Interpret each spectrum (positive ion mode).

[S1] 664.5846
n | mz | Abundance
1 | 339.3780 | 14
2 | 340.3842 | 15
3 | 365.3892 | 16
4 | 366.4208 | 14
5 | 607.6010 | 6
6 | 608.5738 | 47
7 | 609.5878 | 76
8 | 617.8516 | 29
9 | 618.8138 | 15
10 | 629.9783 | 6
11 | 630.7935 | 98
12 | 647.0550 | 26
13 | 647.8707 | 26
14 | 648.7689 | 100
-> Ion formula probably C41H78NO5+. This scan alone may not settle the call. Elutes at 3756 s.

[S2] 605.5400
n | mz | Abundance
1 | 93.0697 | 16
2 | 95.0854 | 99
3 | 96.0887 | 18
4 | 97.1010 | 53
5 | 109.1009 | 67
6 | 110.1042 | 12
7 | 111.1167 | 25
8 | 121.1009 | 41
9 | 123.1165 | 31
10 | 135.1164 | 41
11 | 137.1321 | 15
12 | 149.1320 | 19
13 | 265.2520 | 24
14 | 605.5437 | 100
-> Fragments with one fitting formula: 149.1320 C11H17+, 137.1321 C10H17+, 135.1164 C10H15+, 123.1165 C9H15+, 121.1009 C9H13+, 111.1167 C8H15+, 109.1009 C8H13+, 97.1010 C7H13+, 95.0854 C7H11+, 93.0697 C7H9+. Candidate ion formulas, none certain: C39H74O2P+ (76% of fragment height). If right, neutral C39H73O2P, [M+H]+. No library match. Elutes at 3757 s.

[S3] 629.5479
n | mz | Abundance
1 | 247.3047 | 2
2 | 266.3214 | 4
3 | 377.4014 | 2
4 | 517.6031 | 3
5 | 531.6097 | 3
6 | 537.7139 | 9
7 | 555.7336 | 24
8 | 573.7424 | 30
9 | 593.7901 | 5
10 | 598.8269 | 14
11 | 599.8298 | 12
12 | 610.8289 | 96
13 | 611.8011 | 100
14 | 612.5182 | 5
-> Reads as inorganic or metal-containing ion. This scan alone may not settle the call. (p = 0.78). Elutes at 3758 s.

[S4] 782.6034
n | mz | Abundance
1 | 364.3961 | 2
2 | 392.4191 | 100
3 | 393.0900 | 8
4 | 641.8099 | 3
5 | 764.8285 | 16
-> Ion formula probably C45H85NO7P+. Some main peaks are unassigned, so the spectrum may be mixed. Elutes at 3759 s.

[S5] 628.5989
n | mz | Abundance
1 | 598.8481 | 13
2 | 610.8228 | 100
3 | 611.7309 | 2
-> The ion is C42H78NO2+. This scan alone may not settle the call. Some main peaks are unassigned, so the spectrum may be mixed. Elutes at 3762 s.

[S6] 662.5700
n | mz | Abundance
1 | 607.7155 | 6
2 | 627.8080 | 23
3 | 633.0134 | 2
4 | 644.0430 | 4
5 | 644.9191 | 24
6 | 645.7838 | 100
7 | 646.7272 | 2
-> Reads as inorganic or metal-containing ion. (p = 0.80). Elutes at 3763 s.

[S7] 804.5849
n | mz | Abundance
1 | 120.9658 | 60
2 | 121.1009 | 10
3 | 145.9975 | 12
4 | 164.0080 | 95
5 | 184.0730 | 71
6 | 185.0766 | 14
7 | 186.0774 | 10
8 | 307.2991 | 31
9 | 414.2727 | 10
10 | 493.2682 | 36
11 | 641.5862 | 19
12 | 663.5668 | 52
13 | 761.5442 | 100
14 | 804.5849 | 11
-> Ion formula probably C45H84NNaO7P+. Class: Glycerophospholipids. (p = 0.74). Elutes at 3767 s.
Peaks:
  804.5849 = precursor
  761.5442 = C43H79NaO7P+ (loss of C2H5N)
  663.5668 = C43H76NaO3+
  493.2682 = C25H43NaO6P+
  414.2727 = C20H42NNaO4P+
  307.2991 = C21H39O+
  164.0080 = C2H8NNaO4P+
  145.9975 = C2H6NNaO3P+
  121.1009 = C9H13+

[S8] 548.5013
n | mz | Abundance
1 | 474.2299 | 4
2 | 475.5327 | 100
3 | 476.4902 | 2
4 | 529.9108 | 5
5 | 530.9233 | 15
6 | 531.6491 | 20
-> Reads as inorganic or metal-containing ion. (p = 0.80). Elutes at 3769 s.

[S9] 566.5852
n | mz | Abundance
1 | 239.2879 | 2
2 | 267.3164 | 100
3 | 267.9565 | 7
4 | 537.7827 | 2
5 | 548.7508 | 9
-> Ion formula probably C37H76NO2+. Some main peaks are unassigned, so the spectrum may be mixed. Elutes at 3769 s.

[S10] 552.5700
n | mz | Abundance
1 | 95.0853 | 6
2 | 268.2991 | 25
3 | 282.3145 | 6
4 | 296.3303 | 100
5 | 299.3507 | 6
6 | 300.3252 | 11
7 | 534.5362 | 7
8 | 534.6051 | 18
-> Ion formula probably C36H74NO2+. This scan alone may not settle the call. (p = 0.73). Elutes at 3776 s.
Peaks:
  300.3252 = C19H42NO+
  296.3303 = C20H42N+
  282.3145 = C19H40N+
  268.2991 = C18H38N+
  95.0853 = C7H11+

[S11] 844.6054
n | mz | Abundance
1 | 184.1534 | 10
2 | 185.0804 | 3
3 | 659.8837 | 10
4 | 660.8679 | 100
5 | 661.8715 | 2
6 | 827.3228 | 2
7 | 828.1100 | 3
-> The ion is C46H87NO10P+. This scan alone may not settle the call. Some main peaks are unassigned, so the spectrum may be mixed. Elutes at 3784 s.

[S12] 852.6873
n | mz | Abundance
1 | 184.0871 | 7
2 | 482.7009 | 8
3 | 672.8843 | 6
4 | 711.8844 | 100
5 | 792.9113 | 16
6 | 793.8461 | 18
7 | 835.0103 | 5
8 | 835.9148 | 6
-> Ion formula probably C50H95NO7P+. This scan alone may not settle the call. Elutes at 3787 s.

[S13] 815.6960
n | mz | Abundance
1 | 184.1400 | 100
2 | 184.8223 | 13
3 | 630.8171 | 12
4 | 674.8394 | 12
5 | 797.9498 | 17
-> Ion formula probably C47H96N2O6P+. This scan alone may not settle the call. Some main peaks are unassigned, so the spectrum may be mixed. Elutes at 3793 s.

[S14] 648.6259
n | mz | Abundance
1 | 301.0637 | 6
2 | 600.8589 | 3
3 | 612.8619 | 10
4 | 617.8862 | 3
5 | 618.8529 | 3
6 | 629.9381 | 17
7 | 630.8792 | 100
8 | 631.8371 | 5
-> Reads as inorganic or metal-containing ion. (p = 0.80). Elutes at 3793 s.

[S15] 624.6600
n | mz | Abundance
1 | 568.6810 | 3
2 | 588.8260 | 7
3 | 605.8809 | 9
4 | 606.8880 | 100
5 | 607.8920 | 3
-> Ion formula probably C41H86NO2+. This scan alone may not settle the call. Elutes at 3796 s.

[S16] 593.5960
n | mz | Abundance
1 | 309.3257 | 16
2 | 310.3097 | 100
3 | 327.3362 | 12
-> [M+H]+ of C38H76N2O2; probably CCCCCCCCCCCCCCCCCC(=O)NCCNC(=O)CCCCCCCCCCCCCCCCC or a near isomer. Class: Fatty Acyls. (p = 0.75). Elutes at 3797 s.
Peaks:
  327.3362 = C20H43N2O+
  310.3097 = C20H40NO+
  309.3257 = C20H41N2+
Structure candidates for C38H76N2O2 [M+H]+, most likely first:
  0.75 CCCCCCCCCCCCCCCCCC(=O)NCCNC(=O)CCCCCCCCCCCCCCCCC
  0.25 not listed

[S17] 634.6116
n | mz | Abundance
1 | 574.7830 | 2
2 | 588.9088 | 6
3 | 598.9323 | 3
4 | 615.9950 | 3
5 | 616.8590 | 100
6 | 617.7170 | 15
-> The ion is C41H80NO3+. This scan alone may not settle the call. Some main peaks are unassigned, so the spectrum may be mixed. Elutes at 3799 s.

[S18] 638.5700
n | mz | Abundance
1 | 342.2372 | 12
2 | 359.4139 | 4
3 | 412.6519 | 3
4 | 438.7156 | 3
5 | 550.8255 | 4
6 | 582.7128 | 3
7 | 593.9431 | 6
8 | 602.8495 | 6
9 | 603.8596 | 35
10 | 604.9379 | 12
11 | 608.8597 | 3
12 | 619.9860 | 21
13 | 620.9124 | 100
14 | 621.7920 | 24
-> Ion formula probably C39H76NO5+. This scan alone may not settle the call. Elutes at 3800 s.

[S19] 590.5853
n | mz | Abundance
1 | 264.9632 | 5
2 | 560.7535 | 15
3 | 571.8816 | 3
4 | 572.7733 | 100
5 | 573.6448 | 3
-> The ion is C39H76NO2+. This scan alone may not settle the call. Some main peaks are unassigned, so the spectrum may be mixed. Elutes at 3803 s.

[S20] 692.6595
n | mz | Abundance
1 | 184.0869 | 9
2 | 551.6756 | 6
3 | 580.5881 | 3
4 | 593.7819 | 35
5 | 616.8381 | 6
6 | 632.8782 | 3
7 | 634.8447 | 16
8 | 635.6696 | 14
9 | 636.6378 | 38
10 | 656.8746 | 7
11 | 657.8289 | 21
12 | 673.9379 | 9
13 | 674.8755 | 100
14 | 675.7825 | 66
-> Reads as inorganic or metal-containing ion. (p = 0.80). Elutes at 3803 s.

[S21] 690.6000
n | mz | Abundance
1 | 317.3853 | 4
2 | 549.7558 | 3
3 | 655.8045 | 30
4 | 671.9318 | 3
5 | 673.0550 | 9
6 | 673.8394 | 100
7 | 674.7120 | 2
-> The ion is C43H80NO5+. This scan alone may not settle the call. Some main peaks are unassigned, so the spectrum may be mixed. Elutes at 3806 s.

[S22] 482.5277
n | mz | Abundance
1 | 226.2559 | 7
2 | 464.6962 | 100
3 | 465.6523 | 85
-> Reads as inorganic or metal-containing ion. (p = 0.80). Elutes at 3811 s.

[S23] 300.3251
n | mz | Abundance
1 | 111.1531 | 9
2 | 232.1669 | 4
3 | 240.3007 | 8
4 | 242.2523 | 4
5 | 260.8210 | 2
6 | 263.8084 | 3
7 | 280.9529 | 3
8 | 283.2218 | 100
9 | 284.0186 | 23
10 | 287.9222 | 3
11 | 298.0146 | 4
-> Ion formula probably C19H42NO+. This scan alone may not settle the call. Elutes at 3820 s.

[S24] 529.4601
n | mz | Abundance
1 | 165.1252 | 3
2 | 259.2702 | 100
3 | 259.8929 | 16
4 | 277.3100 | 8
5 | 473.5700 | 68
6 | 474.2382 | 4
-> The ion is C35H61O3+. This scan alone may not settle the call. Some main peaks are unassigned, so the spectrum may be mixed. Elutes at 3821 s.

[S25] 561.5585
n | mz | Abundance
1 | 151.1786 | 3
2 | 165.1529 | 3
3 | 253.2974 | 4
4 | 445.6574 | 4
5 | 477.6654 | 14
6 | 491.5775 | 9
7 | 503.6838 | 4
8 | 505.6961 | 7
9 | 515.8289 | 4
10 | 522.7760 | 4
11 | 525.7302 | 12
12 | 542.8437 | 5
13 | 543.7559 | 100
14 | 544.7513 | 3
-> Ion formula probably C38H73O2+. This scan alone may not settle the call. Some main peaks are unassigned, so the spectrum may be mixed. Elutes at 3822 s.

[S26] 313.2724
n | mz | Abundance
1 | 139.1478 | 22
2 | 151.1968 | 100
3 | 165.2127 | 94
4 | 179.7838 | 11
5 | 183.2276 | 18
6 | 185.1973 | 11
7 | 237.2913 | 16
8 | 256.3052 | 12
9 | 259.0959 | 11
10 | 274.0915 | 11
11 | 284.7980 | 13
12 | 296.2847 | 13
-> The ion is C19H37O3+. This scan alone may not settle the call. Some main peaks are unassigned, so the spectrum may be mixed. Elutes at 3826 s.

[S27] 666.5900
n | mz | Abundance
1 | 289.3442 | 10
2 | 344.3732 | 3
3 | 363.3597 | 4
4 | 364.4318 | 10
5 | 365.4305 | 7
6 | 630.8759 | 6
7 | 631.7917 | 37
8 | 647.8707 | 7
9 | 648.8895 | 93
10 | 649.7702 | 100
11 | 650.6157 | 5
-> Reads as inorganic or metal-containing ion. (p = 0.80). Elutes at 3828 s.

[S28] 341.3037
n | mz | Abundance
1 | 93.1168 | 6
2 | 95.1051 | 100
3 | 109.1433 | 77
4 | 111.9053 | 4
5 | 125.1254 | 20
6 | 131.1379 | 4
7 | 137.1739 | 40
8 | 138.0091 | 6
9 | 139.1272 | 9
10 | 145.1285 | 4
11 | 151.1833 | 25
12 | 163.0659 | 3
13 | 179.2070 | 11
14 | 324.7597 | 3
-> Ion formula probably C21H41O3+. This scan alone may not settle the call. Some main peaks are unassigned, so the spectrum may be mixed. Elutes at 3828 s.

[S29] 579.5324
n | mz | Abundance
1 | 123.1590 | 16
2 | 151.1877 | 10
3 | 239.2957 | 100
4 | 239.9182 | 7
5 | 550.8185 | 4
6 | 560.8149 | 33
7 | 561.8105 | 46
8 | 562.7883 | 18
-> The ion is C37H71O4+. This scan alone may not settle the call. Elutes at 3829 s.

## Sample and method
Organism or sample type: Homo sapiens
Instrument: LTQ Orbitrap Velos
Study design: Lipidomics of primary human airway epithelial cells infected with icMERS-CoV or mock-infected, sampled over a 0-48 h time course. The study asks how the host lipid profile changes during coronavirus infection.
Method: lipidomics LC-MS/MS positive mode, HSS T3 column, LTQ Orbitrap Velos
Time: 12 h
Material: primary human airway epithelial cells
Treatment: icMERS-CoV infection
Dataset: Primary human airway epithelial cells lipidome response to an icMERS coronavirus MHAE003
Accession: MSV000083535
